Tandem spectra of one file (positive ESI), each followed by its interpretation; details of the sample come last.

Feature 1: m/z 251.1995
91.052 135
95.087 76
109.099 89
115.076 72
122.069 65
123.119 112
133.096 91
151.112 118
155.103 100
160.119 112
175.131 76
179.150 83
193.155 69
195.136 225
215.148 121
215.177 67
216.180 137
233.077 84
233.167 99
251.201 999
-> Composition C16H27O2+; not identified further. This scan alone may not settle the call. It comes off at 5.4 min.

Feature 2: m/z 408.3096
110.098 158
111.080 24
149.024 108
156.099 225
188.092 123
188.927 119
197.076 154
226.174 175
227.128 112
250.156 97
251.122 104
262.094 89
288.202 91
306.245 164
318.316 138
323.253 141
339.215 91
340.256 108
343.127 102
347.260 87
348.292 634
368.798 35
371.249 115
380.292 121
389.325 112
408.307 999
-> Ion formula probably C24H42NO4+. This scan alone may not settle the call. It comes off at 5.4 min.

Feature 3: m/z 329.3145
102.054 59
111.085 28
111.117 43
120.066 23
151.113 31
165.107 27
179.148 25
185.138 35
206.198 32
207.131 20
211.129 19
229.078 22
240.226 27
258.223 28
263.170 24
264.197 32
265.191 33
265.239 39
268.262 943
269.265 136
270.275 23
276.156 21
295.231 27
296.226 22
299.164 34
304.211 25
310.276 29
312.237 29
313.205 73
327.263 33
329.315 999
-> Likely formula C19H40N2O2 ([M+H]+, ion C19H41N2O2+). This scan alone may not settle the call. (p = 0.90). It comes off at 5.4 min.
Possible structures for C19H40N2O2 [M+H]+ (probability): N,N-dimethyl-3-(tetradecanoylamino)propan-1-amine oxide, CCCCCCCCCCCCCC(=O)NCCC[N+](C)(C)[O-] (0.42); other (0.58)
Assigned peaks: 329.315 C19H41N2O2+ (precursor); 268.262 C17H34NO+; 111.117 C8H15+; 102.054 C4H8NO2+

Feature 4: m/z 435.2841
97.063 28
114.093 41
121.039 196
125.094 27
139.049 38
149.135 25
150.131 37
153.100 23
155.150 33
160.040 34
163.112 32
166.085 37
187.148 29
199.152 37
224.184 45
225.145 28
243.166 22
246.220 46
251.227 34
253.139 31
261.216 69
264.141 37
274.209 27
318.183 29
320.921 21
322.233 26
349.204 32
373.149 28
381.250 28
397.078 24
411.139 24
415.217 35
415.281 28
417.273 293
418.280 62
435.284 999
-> Ion formula probably C24H39N2O5+. (p = 0.64). It comes off at 5.4 min.
Possible structures for C24H38N2O5 [M+H]+ (probability): COCCOc1cc(C)c2c(c1C)C(O)C(C(C)C(=O)NCCN1CCOCC1)CC2 (0.14); other (0.86)
Assigned peaks: 435.284 C24H39N2O5+ (precursor); 417.273 C24H37N2O4+; 318.183 C22H24NO+; 261.216 C13H29N2O3+; 246.220 C17H28N+; 225.145 C8H21N2O5+; 187.148 C14H19+; 166.085 C9H12NO2+; 163.112 C11H15O+; 160.040 C9H6NO2+; 139.049 C6H7N2O2+; 121.039 C6H5N2O+; 97.063 C6H9O+

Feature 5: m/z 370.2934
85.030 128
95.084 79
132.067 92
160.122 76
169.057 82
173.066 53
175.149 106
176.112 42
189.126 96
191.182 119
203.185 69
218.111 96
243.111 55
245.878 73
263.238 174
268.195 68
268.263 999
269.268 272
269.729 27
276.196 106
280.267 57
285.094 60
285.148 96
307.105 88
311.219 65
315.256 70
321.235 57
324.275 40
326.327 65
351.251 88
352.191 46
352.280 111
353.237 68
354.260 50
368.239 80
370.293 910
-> Ion formula probably C21H40NO4+. (p = 0.84). It comes off at 5.4 min.
Assigned peaks: 370.293 C21H40NO4+ (precursor); 354.260 C20H36NO4+; 311.219 C18H31O4+; 268.263 C17H34NO+; 263.238 C18H31O+; 189.126 C13H17O+; 95.084 C7H11+

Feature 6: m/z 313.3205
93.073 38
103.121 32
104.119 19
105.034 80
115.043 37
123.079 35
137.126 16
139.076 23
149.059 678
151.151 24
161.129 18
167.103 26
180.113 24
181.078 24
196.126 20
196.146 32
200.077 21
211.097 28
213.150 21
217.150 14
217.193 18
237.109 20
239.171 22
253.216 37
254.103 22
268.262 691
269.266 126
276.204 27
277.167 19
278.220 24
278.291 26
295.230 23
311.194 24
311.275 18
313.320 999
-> Tentatively N-[3-(dimethylamino)propyl]tetradecanamide, CCCCCCCCCCCCCC(=O)NCCCN(C)C or a related isomer (C19H40N2O, [M+H]+). It comes off at 5.4 min.

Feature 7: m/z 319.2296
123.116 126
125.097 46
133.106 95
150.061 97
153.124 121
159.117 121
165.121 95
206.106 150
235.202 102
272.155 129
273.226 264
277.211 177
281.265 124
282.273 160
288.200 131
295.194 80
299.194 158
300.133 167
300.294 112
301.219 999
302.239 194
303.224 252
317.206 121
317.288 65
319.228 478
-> Ion formula probably C17H35O3S+. This scan alone may not settle the call. It comes off at 5.4 min.

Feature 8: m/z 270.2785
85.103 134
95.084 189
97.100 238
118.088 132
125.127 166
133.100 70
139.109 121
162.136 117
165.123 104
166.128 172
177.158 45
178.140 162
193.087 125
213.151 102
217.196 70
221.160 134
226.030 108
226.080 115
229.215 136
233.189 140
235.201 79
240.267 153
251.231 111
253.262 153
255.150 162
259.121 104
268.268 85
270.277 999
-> Ion formula probably C17H36NO+. Much of the strong signal is not assigned to this ion. It comes off at 5.4 min.

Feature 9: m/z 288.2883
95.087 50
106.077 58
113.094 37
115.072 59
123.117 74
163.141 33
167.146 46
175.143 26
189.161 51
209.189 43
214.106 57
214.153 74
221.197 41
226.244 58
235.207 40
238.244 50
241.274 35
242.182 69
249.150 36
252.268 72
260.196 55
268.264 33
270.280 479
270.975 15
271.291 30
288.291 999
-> Likely formula C17H37NO2 ([M+H]+, ion C17H38NO2+). (p = 0.82). It comes off at 5.4 min.
Assigned peaks: 288.291 C17H38NO2+ (precursor); 270.280 C17H36NO+; 252.268 C17H34N+; 123.117 C9H15+

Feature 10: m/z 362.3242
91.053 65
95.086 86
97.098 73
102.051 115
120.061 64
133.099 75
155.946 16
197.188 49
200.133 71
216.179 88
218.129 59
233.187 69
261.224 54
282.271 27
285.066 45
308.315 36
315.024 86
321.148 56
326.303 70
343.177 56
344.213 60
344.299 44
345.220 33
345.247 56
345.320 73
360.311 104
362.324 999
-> Ion formula probably C20H44NO4+. This scan alone may not settle the call. It comes off at 5.4 min.

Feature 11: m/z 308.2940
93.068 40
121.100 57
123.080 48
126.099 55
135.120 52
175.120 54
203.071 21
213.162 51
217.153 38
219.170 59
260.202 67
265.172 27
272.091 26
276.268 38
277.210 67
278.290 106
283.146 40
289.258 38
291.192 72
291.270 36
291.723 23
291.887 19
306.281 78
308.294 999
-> Ion formula probably C20H38NO+. This scan alone may not settle the call. It comes off at 5.5 min.

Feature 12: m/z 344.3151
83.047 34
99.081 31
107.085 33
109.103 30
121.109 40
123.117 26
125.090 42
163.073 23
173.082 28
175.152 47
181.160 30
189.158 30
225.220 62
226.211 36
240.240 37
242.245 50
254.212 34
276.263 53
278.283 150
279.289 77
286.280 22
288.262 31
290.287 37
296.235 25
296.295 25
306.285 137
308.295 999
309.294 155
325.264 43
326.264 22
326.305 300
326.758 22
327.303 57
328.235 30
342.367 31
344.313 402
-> Likely formula C20H41NO3 ([M+H]+, ion C20H42NO3+). This scan alone may not settle the call. (p = 0.76). It comes off at 5.5 min.
Assigned peaks: 344.313 C20H42NO3+ (precursor); 326.305 C20H40NO2+; 308.295 C20H38NO+; 278.283 C19H36N+; 225.220 C15H29O+

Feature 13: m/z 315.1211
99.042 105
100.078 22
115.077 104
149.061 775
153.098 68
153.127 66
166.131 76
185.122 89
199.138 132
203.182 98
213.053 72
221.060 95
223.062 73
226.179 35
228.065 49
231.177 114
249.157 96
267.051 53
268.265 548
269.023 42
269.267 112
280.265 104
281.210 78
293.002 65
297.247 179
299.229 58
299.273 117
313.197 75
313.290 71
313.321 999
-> Ion formula probably C18H19O5+. This scan alone may not settle the call. Much of the strong signal is not assigned to this ion. It comes off at 5.5 min.

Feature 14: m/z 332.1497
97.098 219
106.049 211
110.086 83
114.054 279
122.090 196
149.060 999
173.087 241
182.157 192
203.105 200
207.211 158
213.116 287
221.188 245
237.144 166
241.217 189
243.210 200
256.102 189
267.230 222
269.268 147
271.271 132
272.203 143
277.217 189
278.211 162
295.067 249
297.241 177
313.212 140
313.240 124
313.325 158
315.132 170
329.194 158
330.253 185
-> Ion formula probably C18H22NO5+. Much of the strong signal is not assigned to this ion. It comes off at 5.5 min.

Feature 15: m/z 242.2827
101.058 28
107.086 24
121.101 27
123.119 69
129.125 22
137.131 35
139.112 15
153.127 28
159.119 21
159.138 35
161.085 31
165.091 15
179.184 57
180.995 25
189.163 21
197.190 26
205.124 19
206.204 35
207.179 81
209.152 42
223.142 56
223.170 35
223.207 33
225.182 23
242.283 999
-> Composition C16H36N+; not identified further. This scan alone may not settle the call. It comes off at 5.5 min.

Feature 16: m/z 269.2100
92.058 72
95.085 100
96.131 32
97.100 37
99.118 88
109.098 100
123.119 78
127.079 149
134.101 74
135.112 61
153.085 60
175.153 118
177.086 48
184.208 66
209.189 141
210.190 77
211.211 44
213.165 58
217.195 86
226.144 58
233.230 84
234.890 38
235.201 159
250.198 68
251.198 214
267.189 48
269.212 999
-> Composition C16H29O3+; not identified further. It comes off at 5.5 min.

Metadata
Organism: Homo sapiens
Mass spectrometer: maXis
Preparation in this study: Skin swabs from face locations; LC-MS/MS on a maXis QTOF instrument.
Time: day 14, 4 hours after use
Treatment: Colgate facial cleanser
Material: facial skin swab
Title: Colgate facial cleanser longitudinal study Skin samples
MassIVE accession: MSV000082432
